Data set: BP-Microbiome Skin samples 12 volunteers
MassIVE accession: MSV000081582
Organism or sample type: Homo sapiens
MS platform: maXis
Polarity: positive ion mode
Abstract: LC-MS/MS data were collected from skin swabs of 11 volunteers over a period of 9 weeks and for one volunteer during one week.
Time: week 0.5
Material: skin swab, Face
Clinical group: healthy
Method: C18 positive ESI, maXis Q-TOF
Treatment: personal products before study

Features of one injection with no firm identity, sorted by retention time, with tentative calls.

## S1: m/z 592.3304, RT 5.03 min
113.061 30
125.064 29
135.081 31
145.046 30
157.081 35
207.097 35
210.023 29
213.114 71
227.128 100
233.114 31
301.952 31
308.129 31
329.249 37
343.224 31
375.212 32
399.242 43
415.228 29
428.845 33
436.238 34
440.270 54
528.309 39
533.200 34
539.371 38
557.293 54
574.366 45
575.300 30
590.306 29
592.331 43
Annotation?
Mass differences fit NH3 to 575.300, H2O + NH3 to 557.293. By mass alone: 135.081 C9H11O+. No confident formula. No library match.

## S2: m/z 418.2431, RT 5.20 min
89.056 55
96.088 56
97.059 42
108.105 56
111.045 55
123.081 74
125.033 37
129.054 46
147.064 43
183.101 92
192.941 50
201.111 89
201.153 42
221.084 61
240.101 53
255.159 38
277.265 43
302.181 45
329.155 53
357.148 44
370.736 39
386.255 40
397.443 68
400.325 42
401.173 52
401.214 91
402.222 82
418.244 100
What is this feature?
Mass differences fit NH3 to 401.214. By mass alone: 123.081 C8H11O+. Candidate ion formulas, none certain: C20H36NO8+, score 0.43. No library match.

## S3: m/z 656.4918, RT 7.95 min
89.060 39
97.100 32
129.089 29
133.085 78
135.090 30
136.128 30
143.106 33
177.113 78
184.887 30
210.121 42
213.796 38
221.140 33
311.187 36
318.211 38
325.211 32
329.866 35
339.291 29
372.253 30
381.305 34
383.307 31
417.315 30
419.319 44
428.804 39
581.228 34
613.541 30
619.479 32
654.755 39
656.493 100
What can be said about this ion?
Best ion formula, uncertain: C33H70NO11+. This spectrum alone may not be enough to confirm it. Much of the strong signal is not assigned to this ion.

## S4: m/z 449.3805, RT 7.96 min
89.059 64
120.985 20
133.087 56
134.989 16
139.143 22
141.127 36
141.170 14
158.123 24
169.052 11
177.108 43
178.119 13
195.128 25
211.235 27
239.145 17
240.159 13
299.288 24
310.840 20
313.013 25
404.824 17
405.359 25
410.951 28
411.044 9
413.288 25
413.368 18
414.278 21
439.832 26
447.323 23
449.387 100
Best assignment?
Best ion formula, uncertain: C25H53O6+. This scan alone may not settle the call. Much of the strong signal is not assigned to this ion.

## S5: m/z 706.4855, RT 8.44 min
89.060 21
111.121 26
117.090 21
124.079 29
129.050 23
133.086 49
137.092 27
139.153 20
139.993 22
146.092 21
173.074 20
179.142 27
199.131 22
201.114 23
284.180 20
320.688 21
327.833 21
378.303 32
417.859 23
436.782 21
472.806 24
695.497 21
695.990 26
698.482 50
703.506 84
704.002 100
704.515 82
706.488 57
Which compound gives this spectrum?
By mass alone: 89.060 C4H9O2+. Possible markers: 89.060 (polyethylene glycol unit). No confident formula. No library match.

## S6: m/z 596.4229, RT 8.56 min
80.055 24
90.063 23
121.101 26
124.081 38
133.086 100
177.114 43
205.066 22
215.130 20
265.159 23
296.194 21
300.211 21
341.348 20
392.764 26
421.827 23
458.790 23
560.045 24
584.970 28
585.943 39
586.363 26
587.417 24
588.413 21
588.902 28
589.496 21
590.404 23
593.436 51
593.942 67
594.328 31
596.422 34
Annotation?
By mass alone: 121.101 C9H13+. No confident formula. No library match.

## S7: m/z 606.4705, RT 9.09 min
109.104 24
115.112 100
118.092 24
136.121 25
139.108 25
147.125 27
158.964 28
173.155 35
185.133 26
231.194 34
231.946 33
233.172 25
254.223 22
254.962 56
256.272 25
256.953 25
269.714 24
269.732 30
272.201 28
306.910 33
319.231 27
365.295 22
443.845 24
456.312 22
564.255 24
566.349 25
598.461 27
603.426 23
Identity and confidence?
By mass alone: 173.155 C10H21O2+, 147.125 C5H15N4O+. No confident formula. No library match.
